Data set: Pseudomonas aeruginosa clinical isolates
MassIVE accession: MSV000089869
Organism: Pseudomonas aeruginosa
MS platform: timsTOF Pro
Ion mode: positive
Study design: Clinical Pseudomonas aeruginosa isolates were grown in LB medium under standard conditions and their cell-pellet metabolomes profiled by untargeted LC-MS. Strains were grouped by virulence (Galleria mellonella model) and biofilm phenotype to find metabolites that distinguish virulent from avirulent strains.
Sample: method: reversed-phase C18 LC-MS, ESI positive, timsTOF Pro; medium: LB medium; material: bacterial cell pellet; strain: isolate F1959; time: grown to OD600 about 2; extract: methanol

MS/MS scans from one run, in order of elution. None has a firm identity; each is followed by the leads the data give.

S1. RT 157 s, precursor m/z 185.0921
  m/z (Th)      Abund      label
    70.064        100   C4H8N+
    60.044         21  C2H6NO+
   185.092         12 precursor
   139.086          8 C7H11N2O+
   157.097          7 C7H13N2O2+
    98.060          6  C5H8NO+
   125.071          4
    71.068          4
   120.954          3
-> C8H13N2O3+; most likely C8H12N2O3 as [M+H]+. No structure assigned. This scan alone may not settle the call. (p = 0.76).
Possible structures for C8H12N2O3 [M+H]+ (probability): O=C1NC(CO)C(=O)N2CCCC12, p=0.27; 7-(hydroxymethyl)-5,8-diazaspiro[3.5]nonane-6,9-dione, O=C1NC2(CCC2)C(=O)NC1CO, p=0.09; 2-[[(2S)-pyrrolidine-2-carbonyl]amino]prop-2-enoic acid, C=C(NC(=O)C1CCCN1)C(=O)O (in silico), p=0.04; none of these, p=0.60

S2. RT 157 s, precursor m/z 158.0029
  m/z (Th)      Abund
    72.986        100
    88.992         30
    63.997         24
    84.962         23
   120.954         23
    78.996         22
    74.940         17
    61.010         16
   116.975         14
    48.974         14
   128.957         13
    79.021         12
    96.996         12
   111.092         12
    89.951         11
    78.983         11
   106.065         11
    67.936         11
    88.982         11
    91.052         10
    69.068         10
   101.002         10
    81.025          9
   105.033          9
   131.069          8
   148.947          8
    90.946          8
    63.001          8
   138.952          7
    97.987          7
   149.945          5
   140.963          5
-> Reads as inorganic or metal-containing ion. This scan alone may not settle the call. (p = 0.78)

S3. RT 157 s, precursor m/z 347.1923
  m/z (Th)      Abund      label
    72.080        100  C4H10N+
   152.057         36
    84.044         29  C4H6NO+
   143.118         25 C7H15N2O+
   147.076         23 C5H11N2O3+
    86.095         19
   177.089         17 C9H11N3O+•
   135.031         16 C5H3N4O+
   234.109         14 C8H16N3O5+
    56.048         14
   171.112         13
   217.080         11
   130.036         11
   159.079         11 C9H9N3+•
   130.049         10 C5H8NO3+
   228.136          9
   199.072          9 C8H11N2O4+
   230.114          9 C9H16N3O4+
    69.070          9    C5H9+
    60.042          8
    84.081          8  C5H10N+
   120.065          8 C4H10NO3+
   194.080          8
   186.123          7
   223.114          7
   136.061          7 C4H10NO4+
    74.059          7  C3H8NO+
   102.057          7
   129.065          7 C5H9N2O2+
   173.129          6 C8H17N2O2+
   183.077          5 C8H11N2O3+
   187.146          5
   195.077          5
    98.983          5
   203.102          5
   218.079          5
-> Tentative composition C14H27N4O6+. (p = 0.60).
Possible structures for C14H26N4O6 [M+H]+ (probability): Val-Thr-Gln, CC(C)C(N)C(=O)NC(C(=O)NC(CCC(N)=O)C(=O)O)C(C)O, p=0.08; Thr-Val-Gln, CC(C)C(NC(=O)C(N)C(C)O)C(=O)NC(CCC(N)=O)C(=O)O, p=0.06; CC(NC(=O)C(N)C(C)C)C(=O)NCC(=O)NC(C(=O)O)C(C)O, p=0.04; CC(C)C(N)C(=O)NC(CCN)C(=O)NC(CCC(=O)O)C(=O)O (in silico), p=0.03; none of these, p=0.79

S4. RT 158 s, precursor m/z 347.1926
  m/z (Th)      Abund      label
   147.077        100 C5H11N2O3+
   130.050         73 C5H8NO3+
    86.096         67  C5H12N+
    72.079         59
   234.108         59 C8H16N3O5+
    84.044         54  C4H6NO+
   152.056         50
   135.031         46 C5H3N4O+
   217.082         45 C8H13N2O5+
    60.044         41  C2H6NO+
    69.069         37    C5H9+
   120.067         26
   216.098         26 C8H14N3O4+
   201.123         24 C9H17N2O3+
   159.076         22 C6H11N2O3+
   235.115         20
   173.130         19
   143.118         18 C7H15N2O+
   199.071         17 C8H11N2O4+
   218.085         16
    70.065         15   C4H8N+
   148.079         15
    98.984         15
   248.121         15
   171.115         14
   228.133         13
   155.116         13
   221.990         13
    59.059         12
   231.118         12
   154.049         12 C7H8NO3+
   155.079         11
   187.090         11
   139.087         11 C7H11N2O+
    88.039         11 C3H6NO2+
   177.084         10
-> [M+H]+ of C14H26N4O6; a weak lead is Ile-Ser-Gln, CCC(C)C(N)C(=O)NC(CO)C(=O)NC(CCC(N)=O)C(=O)O or something close to it. (p = 0.50).
Possible structures for C14H26N4O6 [M+H]+ (probability): Ile-Ser-Gln, CCC(C)C(N)C(=O)NC(CO)C(=O)NC(CCC(N)=O)C(=O)O, p=0.25; none of these, p=0.75

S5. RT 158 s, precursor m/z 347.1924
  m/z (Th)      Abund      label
    84.044        100  C4H6NO+
   147.077         97 C5H11N2O3+
    86.096         87  C5H12N+
   234.109         59 C8H16N3O5+
   130.051         41 C5H8NO3+
    72.081         33  C4H10N+
   217.082         33 C8H13N2O5+
    60.043         25
   173.128         24 C8H17N2O2+
   143.118         19 C7H15N2O+
   128.108         17 C7H14NO+
   199.070         17
   152.056         15 C4H10NO5+
   216.098         14 C8H14N3O4+
   230.113         14 C9H16N3O4+
    69.070         11    C5H9+
   201.121         10
   218.088         10
   136.060          9 C4H10NO4+
   148.060          8 C5H10NO4+
   181.058          8
    87.102          7
   131.110          6
    60.055          6
   235.113          6
    84.081          6  C5H10N+
   171.077          6 C7H11N2O3+
   119.084          6
   183.112          5 C9H15N2O2+
   144.125          5
   334.187          5
    85.048          5
   135.031          5 C5H3N4O+
   159.078          5
   174.989          5
   111.036          5
-> [M+H]+ of C14H26N4O6; a weak lead is Ile-Ser-Gln, CCC(C)C(N)C(=O)NC(CO)C(=O)NC(CCC(N)=O)C(=O)O or something close to it. (p = 0.51).
Possible structures for C14H26N4O6 [M+H]+ (probability): Ile-Ser-Gln, CCC(C)C(N)C(=O)NC(CO)C(=O)NC(CCC(N)=O)C(=O)O, p=0.26; none of these, p=0.74

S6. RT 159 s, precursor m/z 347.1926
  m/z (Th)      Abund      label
    86.096        100  C5H12N+
   234.109         74 C8H16N3O5+
    84.044         74  C4H6NO+
   147.077         72 C5H11N2O3+
   130.050         62 C5H8NO3+
   217.082         42 C8H13N2O5+
   136.062         24
    60.044         21  C2H6NO+
   173.128         15 C8H17N2O2+
    69.069         12    C5H9+
   152.057         11
    72.079         10
   101.071          9 C4H9N2O+
   105.066          9 C3H9N2O2+
   199.073          9
   249.111          7
   216.098          7 C8H14N3O4+
   201.123          6 C9H17N2O3+
   235.110          6
   135.029          6
   148.080          6
   143.116          6
    56.049          5   C3H6N+
    98.984          5
    84.080          5
   102.055          4 C4H8NO2+
   171.113          4 C8H15N2O2+
   170.047          4
    70.063          3
    87.098          3
   119.038          3
    73.086          3
   126.054          3
   174.131          3
    82.066          3
   181.058          3
-> [M+H]+ of C14H26N4O6; a weak lead is Ile-Ser-Gln, CCC(C)C(N)C(=O)NC(CO)C(=O)NC(CCC(N)=O)C(=O)O or something close to it. Class: Polypeptides. (p = 0.51).
Possible structures for C14H26N4O6 [M+H]+ (probability): Ile-Ser-Gln, CCC(C)C(N)C(=O)NC(CO)C(=O)NC(CCC(N)=O)C(=O)O, p=0.26; none of these, p=0.74

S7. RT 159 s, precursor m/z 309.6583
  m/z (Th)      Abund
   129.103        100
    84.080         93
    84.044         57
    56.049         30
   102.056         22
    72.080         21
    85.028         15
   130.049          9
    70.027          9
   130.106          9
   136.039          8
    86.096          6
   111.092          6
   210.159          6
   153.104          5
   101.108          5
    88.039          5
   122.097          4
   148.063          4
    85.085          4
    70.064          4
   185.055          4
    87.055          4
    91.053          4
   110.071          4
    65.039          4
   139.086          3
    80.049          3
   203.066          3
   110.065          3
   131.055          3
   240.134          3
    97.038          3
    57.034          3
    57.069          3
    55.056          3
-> Low-mass fragments fit 102.056 C4H8NO2+, 101.108 C5H13N2+, 85.028 C4H5O2+, 84.080 C5H10N+, 84.044 C4H6NO+, 72.080 C4H10N+, 56.049 C3H6N+. Commonly read as 84.080 (lysine or pipecolate immonium), 84.044 (glutamate or glutamine fragment), though other structures fit. No confident formula. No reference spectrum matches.

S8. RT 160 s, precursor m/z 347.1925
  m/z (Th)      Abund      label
    86.096        100  C5H12N+
   147.076         97 C5H11N2O3+
   234.109         78 C8H16N3O5+
   130.050         57 C5H8NO3+
   136.062         48 C7H8N2O+•
    60.044         46  C2H6NO+
    84.044         42  C4H6NO+
   217.083         34 C8H13N2O5+
   199.072         19 C8H11N2O4+
    69.069         17    C5H9+
   216.097         15 C8H14N3O4+
   173.129         14 C8H17N2O2+
   201.124         10 C9H17N2O3+
   152.057          9
   235.114          9
   101.071          9 C4H9N2O+
   105.067          8
    72.080          7
   148.063          6
    87.098          5
   200.056          5 C8H10NO5+
    74.059          5
   129.103          5 C6H13N2O+
    85.030          5
    85.047          5
   148.078          4
   119.035          4  C5H3N4+
   102.055          4 C4H8NO2+
   171.077          4 C7H11N2O3+
   126.056          3
   137.063          3
   218.084          3
   135.030          3
    70.073          2
   170.043          2
    70.028          2
-> [M+H]+ of C14H26N4O6; a weak lead is Ile-Ser-Gln, CCC(C)C(N)C(=O)NC(CO)C(=O)NC(CCC(N)=O)C(=O)O or something close to it. (p = 0.51).
Possible structures for C14H26N4O6 [M+H]+ (probability): Ile-Ser-Gln, CCC(C)C(N)C(=O)NC(CO)C(=O)NC(CCC(N)=O)C(=O)O, p=0.26; none of these, p=0.74

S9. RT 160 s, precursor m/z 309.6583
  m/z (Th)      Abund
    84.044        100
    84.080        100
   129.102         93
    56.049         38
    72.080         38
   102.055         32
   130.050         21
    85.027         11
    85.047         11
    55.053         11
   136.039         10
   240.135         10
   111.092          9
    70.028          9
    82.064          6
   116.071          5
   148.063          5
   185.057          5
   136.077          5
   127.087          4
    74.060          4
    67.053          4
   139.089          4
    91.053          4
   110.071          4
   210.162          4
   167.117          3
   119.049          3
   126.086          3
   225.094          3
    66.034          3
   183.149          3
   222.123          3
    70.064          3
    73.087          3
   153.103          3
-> Low-mass fragments fit 102.055 C4H8NO2+, 84.080 C5H10N+, 84.044 C4H6NO+, 72.080 C4H10N+, 70.028 C3H4NO+, 56.049 C3H6N+. Commonly read as 84.080 (lysine or pipecolate immonium), 84.044 (glutamate or glutamine fragment), though other structures fit. No confident formula. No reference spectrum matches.

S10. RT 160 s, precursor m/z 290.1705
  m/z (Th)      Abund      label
    72.080        100  C4H10N+
   120.066         20 C4H10NO3+
    55.053         19    C4H7+
   143.118         17 C7H15N2O+
    86.095         14  C5H12N+
   173.092         11 C7H13N2O3+
   191.102          8 C7H15N2O4+
    74.060          8  C3H8NO+
   130.050          6 C5H8NO3+
   171.113          6 C8H15N2O2+
   157.133          5
    84.043          4
   102.056          4 C4H8NO2+
    56.049          4
   174.096          3
   144.122          3
   142.085          3
   125.107          3
   173.129          3
   141.102          3
    73.083          3
   116.034          3
   126.083          2
    57.056          2
    69.070          2
   132.064          2
    61.009          2
   171.153          2
   120.000          2
    99.007          2
   129.106          2
   148.981          2
   218.077          2
-> [M+H]+ of C12H23N3O5; a weak lead is Val-Ala-Thr, CC(NC(=O)C(N)C(C)C)C(=O)NC(C(=O)O)C(C)O or something close to it. (p = 0.55).
Possible structures for C12H23N3O5 [M+H]+ (probability): Val-Ala-Thr, CC(NC(=O)C(N)C(C)C)C(=O)NC(C(=O)O)C(C)O, p=0.55; Ala-Val-Thr, CC(N)C(=O)NC(C(=O)NC(C(=O)O)C(C)O)C(C)C, p=0.03; none of these, p=0.42

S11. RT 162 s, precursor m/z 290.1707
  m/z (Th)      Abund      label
    72.081        100  C4H10N+
   143.118         47 C7H15N2O+
    86.096         28  C5H12N+
   173.093         25 C7H13N2O3+
   120.065         22 C4H10NO3+
   191.102         19
    55.054         14    C4H7+
   157.135          9
   102.055          8 C4H8NO2+
    74.058          6
   161.089          5
   106.053          5
    87.043          5
   175.096          5
    69.984          4
    70.066          4   C4H8N+
   144.122          4
    87.098          4
   271.068          4
    83.048          4
    63.997          4
   177.084          4
   219.133          4
    73.083          3
   121.013          3
   198.928          3
   121.069          3
   147.876          3
   272.160          3
   210.107          2
    86.060          2
-> [M+H]+ of C12H23N3O5; a weak lead is Val-Ala-Thr, CC(NC(=O)C(N)C(C)C)C(=O)NC(C(=O)O)C(C)O or something close to it. (p = 0.54).
Possible structures for C12H23N3O5 [M+H]+ (probability): Val-Ala-Thr, CC(NC(=O)C(N)C(C)C)C(=O)NC(C(=O)O)C(C)O, p=0.54; Ala-Val-Thr, CC(N)C(=O)NC(C(=O)NC(C(=O)O)C(C)O)C(C)C, p=0.03; none of these, p=0.43

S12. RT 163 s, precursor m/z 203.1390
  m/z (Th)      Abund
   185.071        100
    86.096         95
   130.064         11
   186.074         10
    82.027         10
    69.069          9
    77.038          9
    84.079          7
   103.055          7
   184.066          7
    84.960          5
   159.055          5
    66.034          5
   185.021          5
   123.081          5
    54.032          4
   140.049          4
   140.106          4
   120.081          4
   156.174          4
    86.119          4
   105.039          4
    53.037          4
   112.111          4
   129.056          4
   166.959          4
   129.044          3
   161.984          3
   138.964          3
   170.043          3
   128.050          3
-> Tentative composition C9H19N2O3+.

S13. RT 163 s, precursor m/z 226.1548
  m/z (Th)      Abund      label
    70.065        100   C4H8N+
   209.128         99 C11H17N2O2+
    84.080         44  C5H10N+
   125.071         40 C6H9N2O+
   153.068         14
   226.158         13 precursor
    86.096         12  C5H12N+
   181.131         11
    98.060         11  C5H8NO+
   168.087         10
   210.136         10
   126.074          9
   154.075          9
    55.054          8    C4H7+
    94.064          8
   209.148          7
    73.027          7
   111.073          6
    57.022          6
   150.072          6
    78.044          6
    98.044          6
   153.085          6
   136.064          5
   136.077          5
    94.965          5
   126.043          5
   182.135          5
   141.981          5
   148.076          5 C9H10NO+
   155.077          5
   110.072          4
   166.962          4
    81.034          3
    80.963          3
   210.206          3
-> C11H20N3O2+; most likely C11H19N3O2 as [M+H]+. No structure assigned. Class: Carboxylic acids and derivatives. (p = 0.78).
Possible structures for C11H19N3O2 [M+H]+ (probability): NCCCCC1NC(=O)C2CCCN2C1=O, p=0.30; none of these, p=0.70

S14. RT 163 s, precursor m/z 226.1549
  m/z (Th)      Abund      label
   209.129        100 C11H17N2O2+
    70.064         31   C4H8N+
   125.071         23 C6H9N2O+
   226.156         20 precursor
    84.080         11  C5H10N+
   181.134          9 C10H17N2O+
   210.133          7
   154.073          4
   120.954          3
   126.074          3
   129.102          2
    69.070          2
    84.044          2
   166.957          2
-> C11H20N3O2+; most likely C11H19N3O2 as [M+H]+. No structure assigned. Class: Carboxylic acids and derivatives. (p = 0.80).
Possible structures for C11H19N3O2 [M+H]+ (probability): NCCCCC1NC(=O)C2CCCN2C1=O, p=0.30; none of these, p=0.70

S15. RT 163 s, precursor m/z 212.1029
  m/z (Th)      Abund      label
   125.071        100 C6H9N2O+
    70.064         67   C4H8N+
   195.076         64 C9H11N2O3+
   153.066         19 C7H9N2O2+
   169.077          9
   196.082          8
   138.126          6
   126.075          6
   183.148          5
   150.967          4
    68.052          4
    45.031          4
   110.072          4
   151.005          3
   167.085          3
   116.976          3
   163.116          3
    71.068          3
    98.060          3
   131.052          3
   156.100          3
   104.958          3
   109.099          3
    95.085          3
   120.954          3
   125.988          3
    99.047          3
   115.944          3
   170.080          3
   115.056          2
    72.043          2
    84.045          2
   114.092          2
   155.154          2
   140.004          2
-> C9H14N3O3+; most likely C9H13N3O3 as [M+H]+. No structure assigned. This scan alone may not settle the call. (p = 0.89).
Possible structures for C9H13N3O3 [M+H]+ (probability): NC(=O)CC1NC(=O)C2CCCN2C1=O (in silico), p=0.12; none of these, p=0.88

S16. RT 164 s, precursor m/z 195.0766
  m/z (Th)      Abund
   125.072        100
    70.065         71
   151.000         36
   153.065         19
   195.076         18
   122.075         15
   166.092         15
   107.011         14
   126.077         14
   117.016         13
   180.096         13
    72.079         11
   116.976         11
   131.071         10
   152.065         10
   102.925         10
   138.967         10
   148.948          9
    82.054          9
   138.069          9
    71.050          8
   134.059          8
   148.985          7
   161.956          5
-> C9H11N2O3+; most likely C9H10N2O3 as [M+H]+. No structure assigned.
